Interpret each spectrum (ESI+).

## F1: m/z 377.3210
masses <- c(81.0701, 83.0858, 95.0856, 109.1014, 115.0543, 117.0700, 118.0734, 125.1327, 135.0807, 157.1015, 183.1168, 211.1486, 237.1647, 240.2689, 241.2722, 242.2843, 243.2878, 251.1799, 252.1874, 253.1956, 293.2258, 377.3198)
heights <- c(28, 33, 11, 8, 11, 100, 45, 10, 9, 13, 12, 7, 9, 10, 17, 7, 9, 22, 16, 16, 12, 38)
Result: The ion is C28H41+. Class: Steroids and steroid derivatives. This scan alone may not settle the call. RT 633 s.
Annotated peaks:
- 81.0701 C6H9+
- 83.0858 C6H11+
- 95.0856 C7H11+
- 109.1014 C8H13+
- 115.0543 C9H7+
- 117.0700 C9H9+
- 125.1327 C9H17+
- 157.1015 C12H13+
- 183.1168 C14H15+ (loss of C14H26)
- 211.1486 C16H19+ (loss of C12H22)
- 237.1647 C18H21+ (loss of C10H20)
- 251.1799 C19H23+ (loss of C9H18)
- 252.1874 C19H24+•
- 253.1956 C19H25+ (loss of C9H16)
- 293.2258 C22H29+ (loss of C6H12)
- 377.3198 C28H41+ (precursor)
Structure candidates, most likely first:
- 8% CC(C)C(C)C=CC(C)C1CCC2C3=CC=C4C=CCCC4(C)C3=CCC21C as [M+H]+
- 3% 1alpha-hydroxyvitamin D2, C=C1C(=CC=C2CCCC3(C)C2CCC3C(C)C=CC(C)C(C)C)CC(O)CC1O as [M+H-2H2O]+
- 89% other

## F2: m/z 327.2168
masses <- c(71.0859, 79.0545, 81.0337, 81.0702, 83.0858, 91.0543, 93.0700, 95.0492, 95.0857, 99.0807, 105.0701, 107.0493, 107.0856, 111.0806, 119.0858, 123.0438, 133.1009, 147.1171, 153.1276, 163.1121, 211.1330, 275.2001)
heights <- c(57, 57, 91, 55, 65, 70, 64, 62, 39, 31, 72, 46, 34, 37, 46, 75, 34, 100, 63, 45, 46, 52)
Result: Ion formula probably C18H31O5+. RT 672 s.
Annotated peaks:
- 71.0859 C5H11+
- 79.0545 C6H7+
- 81.0337 C5H5O+
- 81.0702 C6H9+
- 83.0858 C6H11+
- 91.0543 C7H7+
- 93.0700 C7H9+
- 95.0492 C6H7O+
- 95.0857 C7H11+
- 99.0807 C6H11O+
- 105.0701 C8H9+
- 107.0493 C7H7O+
- 107.0856 C8H11+
- 111.0806 C7H11O+
- 119.0858 C9H11+
- 123.0438 C7H7O2+
- 133.1009 C10H13+ (loss of C8H18O5)
- 147.1171 C11H15+ (loss of C7H16O5)
- 153.1276 C10H17O+ (loss of C8H14O4)
- 163.1121 C11H15O+ (loss of C7H16O4)
- 211.1330 C12H19O3+ (loss of C6H12O2)

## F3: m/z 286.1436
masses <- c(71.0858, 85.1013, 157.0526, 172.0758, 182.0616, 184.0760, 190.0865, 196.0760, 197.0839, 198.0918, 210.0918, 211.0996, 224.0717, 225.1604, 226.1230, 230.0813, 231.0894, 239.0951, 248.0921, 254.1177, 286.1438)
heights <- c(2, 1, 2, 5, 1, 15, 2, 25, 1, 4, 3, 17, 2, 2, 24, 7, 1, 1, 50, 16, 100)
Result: Neutral losses: CH4O to 254.1177, C4H8 to 230.0813, C2H4O2 to 226.1230. RT 774 s.

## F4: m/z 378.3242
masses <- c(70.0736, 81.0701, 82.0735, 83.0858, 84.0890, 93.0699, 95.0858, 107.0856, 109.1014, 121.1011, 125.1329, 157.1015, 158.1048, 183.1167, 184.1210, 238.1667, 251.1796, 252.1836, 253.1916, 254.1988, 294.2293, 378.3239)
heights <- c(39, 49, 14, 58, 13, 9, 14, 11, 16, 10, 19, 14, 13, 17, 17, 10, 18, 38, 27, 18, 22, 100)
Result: Ion formula probably C28H41+. What was isolated is the M+1 isotope of that ion. RT 686 s.

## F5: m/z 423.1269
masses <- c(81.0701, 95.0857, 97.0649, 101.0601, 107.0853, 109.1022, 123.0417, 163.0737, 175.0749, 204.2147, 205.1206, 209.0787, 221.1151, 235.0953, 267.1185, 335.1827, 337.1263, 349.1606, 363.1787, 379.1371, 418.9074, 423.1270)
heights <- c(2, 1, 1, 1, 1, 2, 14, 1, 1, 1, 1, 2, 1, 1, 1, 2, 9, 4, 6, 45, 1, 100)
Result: Ion C18H24NaO10+, likely [M+Na]+ of C18H24O10; structure open. RT 581 s.
Annotated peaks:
- 81.0701 C6H9+
- 123.0417 C5H8NaO2+
- 209.0787 C9H14NaO4+
- 337.1263 C15H22NaO7+ (loss of C3H2O3)
- 379.1371 C17H24NaO8+ (loss of CO2)
- 423.1270 C18H24NaO10+ (precursor)

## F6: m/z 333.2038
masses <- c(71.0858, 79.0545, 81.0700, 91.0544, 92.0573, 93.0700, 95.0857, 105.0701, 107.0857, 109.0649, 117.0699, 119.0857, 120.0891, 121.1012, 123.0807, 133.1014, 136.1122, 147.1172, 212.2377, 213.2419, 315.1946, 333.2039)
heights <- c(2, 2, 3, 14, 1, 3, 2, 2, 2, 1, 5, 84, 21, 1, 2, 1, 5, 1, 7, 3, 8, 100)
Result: Ion C18H30NaO4+, likely [M+Na]+ of C18H30O4; structure open. RT 628 s.
Annotated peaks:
- 81.0700 C6H9+
- 91.0544 C7H7+
- 93.0700 C7H9+
- 117.0699 C9H9+
- 119.0857 C9H11+
- 315.1946 C18H28NaO3+ (loss of H2O)
- 333.2039 C18H30NaO4+ (precursor)

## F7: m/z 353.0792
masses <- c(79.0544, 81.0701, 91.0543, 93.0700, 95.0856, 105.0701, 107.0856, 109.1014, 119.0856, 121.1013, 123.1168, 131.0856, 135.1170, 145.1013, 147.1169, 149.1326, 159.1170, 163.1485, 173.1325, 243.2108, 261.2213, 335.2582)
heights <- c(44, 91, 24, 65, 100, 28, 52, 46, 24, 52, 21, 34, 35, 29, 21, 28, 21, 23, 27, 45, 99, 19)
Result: Fragments with one fitting formula: 173.1325 C13H17+, 159.1170 C12H15+, 149.1326 C11H17+, 147.1169 C11H15+, 145.1013 C11H13+, 135.1170 C10H15+, 131.0856 C10H11+, 123.1168 C9H15+, 121.1013 C9H13+, 119.0856 C9H11+, 109.1014 C8H13+, 107.0856 C8H11+, 105.0701 C8H9+, 95.0856 C7H11+, 93.0700 C7H9+, 91.0543 C7H7+, 81.0701 C6H9+, 79.0544 C6H7+. Often a marker: 91.0543 (benzyl or tropylium); isomers are possible. RT 699 s.

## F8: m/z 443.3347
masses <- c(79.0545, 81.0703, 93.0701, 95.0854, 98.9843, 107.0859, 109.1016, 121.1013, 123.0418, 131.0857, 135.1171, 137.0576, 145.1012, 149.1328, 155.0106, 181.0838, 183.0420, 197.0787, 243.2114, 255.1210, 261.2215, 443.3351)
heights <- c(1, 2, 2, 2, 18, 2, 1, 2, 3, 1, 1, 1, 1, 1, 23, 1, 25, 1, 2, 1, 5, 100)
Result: The ion is C23H48NaO6+. This ion alone may not settle the call. RT 821 s.

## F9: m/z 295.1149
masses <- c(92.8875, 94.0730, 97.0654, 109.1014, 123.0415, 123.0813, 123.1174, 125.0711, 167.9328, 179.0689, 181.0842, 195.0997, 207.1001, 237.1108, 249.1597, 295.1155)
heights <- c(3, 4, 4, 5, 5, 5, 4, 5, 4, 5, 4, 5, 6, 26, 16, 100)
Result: Fragments with one fitting formula: 125.0711 C6H9N2O+, 123.1174 C9H15+, 123.0813 C8H11O+, 109.1014 C8H13+, 97.0654 C6H9O+. RT 901 s.

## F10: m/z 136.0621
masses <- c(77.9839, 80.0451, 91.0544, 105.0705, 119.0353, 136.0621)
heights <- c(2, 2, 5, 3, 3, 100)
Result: The ion is C5H6N5+. RT 870 s.

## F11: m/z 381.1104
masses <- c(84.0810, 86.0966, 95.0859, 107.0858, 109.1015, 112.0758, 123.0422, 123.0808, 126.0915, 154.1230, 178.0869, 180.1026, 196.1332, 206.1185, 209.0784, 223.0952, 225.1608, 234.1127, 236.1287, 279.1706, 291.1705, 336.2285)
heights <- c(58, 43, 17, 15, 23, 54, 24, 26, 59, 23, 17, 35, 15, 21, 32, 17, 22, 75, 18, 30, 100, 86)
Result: Fragments with one fitting formula: 154.1230 C9H16NO+, 126.0915 C7H12NO+, 123.0808 C8H11O+, 112.0758 C6H10NO+, 109.1015 C8H13+, 107.0858 C8H11+, 95.0859 C7H11+, 86.0966 C5H12N+, 84.0810 C5H10N+. Often a marker: 86.0966 (leucine or isoleucine immonium), 84.0810 (lysine or pipecolate immonium); isomers are possible. RT 749 s.

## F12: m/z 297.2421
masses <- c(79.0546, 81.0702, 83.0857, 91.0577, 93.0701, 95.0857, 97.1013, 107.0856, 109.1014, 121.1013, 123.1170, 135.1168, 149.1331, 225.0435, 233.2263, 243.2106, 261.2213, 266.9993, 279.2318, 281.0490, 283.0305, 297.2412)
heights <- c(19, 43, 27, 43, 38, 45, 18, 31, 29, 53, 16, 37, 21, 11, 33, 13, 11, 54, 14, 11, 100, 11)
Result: The ion is C18H33O3+. RT 795 s.
Annotated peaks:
- 79.0546 C6H7+
- 81.0702 C6H9+
- 83.0857 C6H11+
- 93.0701 C7H9+
- 95.0857 C7H11+
- 97.1013 C7H13+
- 107.0856 C8H11+ (loss of C10H22O3)
- 109.1014 C8H13+ (loss of C10H20O3)
- 121.1013 C9H13+ (loss of C9H20O3)
- 123.1170 C9H15+ (loss of C9H18O3)
- 135.1168 C10H15+ (loss of C8H18O3)
- 149.1331 C11H17+ (loss of C7H16O3)
- 233.2263 C17H29+ (loss of CH2O2 + H2O)
- 243.2106 C18H27+ (loss of 3 H2O)
- 261.2213 C18H29O+ (loss of 2 H2O)
- 279.2318 C18H31O2+ (loss of H2O)
- 297.2412 C18H33O3+ (precursor)

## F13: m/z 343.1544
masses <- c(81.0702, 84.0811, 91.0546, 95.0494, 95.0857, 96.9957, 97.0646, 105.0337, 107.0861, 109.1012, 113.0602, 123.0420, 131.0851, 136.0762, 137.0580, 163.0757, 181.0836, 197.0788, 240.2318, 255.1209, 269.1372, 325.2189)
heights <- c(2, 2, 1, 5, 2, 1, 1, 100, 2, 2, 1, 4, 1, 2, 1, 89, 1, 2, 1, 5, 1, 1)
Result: Tentatively Di(propylene glycol) dibenzoate, CC(COCC(C)OC(=O)c1ccccc1)OC(=O)c1ccccc1 (C20H22O5, [M+H]+). RT 746 s.
Annotated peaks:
- 95.0494 C6H7O+
- 105.0337 C7H5O+
- 163.0757 C10H11O2+ (loss of C10H12O3)
Structure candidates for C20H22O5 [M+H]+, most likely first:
- 59% Di(propylene glycol) dibenzoate, CC(COCC(C)OC(=O)c1ccccc1)OC(=O)c1ccccc1
- 11% 2-(2-benzoyloxypropoxy)propyl benzoate, CC(COC(=O)c1ccccc1)OCC(C)OC(=O)c1ccccc1
- 10% 3-(3-benzoyloxypropoxy)propyl benzoate, O=C(OCCCOCCCOC(=O)c1ccccc1)c1ccccc1
- 9% 2-(1-benzoyloxypropan-2-yloxy)propyl benzoate, CC(COC(=O)c1ccccc1)OC(C)COC(=O)c1ccccc1
- 11% other

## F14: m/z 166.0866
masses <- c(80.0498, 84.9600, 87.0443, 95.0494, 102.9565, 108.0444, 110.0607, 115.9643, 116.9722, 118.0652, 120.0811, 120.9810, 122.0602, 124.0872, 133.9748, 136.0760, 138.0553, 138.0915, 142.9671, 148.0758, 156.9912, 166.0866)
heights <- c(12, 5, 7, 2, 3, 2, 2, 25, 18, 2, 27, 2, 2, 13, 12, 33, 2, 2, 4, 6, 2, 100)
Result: Ion C9H12NO2+, likely [M+H]+ of C9H11NO2; structure open. RT 713 s.
Annotated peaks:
- 80.0498 C5H6N+ (loss of C4H6O2)
- 87.0443 C4H7O2+ (loss of C5H5N)
- 95.0494 C6H7O+ (loss of C3H5NO)
- 108.0444 C6H6NO+ (loss of C3H6O)
- 110.0607 C6H8NO+ (loss of C3H4O)
- 118.0652 C8H8N+ (loss of CH4O2)
- 120.0811 C8H10N+ (loss of CH2O2)
- 122.0602 C7H8NO+ (loss of C2H4O)
- 136.0760 C8H10NO+ (loss of CH2O)
- 138.0553 C7H8NO2+ (loss of C2H4)
- 138.0915 C8H12NO+ (loss of CO)
- 148.0758 C9H10NO+ (loss of H2O)
- 166.0866 C9H12NO2+ (precursor)
Structure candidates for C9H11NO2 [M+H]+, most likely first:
- 18% Phenylalanine, NC(Cc1ccccc1)C(=O)O
- 3% 3-(hydroxymethyl)-6,7-dihydro-5H-indolizin-8-one, O=C1CCCn2c(CO)ccc21
- 79% other

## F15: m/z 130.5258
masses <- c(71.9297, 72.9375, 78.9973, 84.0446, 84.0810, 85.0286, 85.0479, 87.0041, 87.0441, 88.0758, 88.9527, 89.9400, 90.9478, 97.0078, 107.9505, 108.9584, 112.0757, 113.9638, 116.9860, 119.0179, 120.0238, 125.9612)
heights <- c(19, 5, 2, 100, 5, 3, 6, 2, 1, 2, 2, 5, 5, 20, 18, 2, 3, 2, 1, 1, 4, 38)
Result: Unknown. RT 954 s.

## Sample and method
Instrument: Q Exactive
Run type: pooled QC
Method: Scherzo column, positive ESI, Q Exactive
Data set: Tomato Endophyte Positive Mode
MassIVE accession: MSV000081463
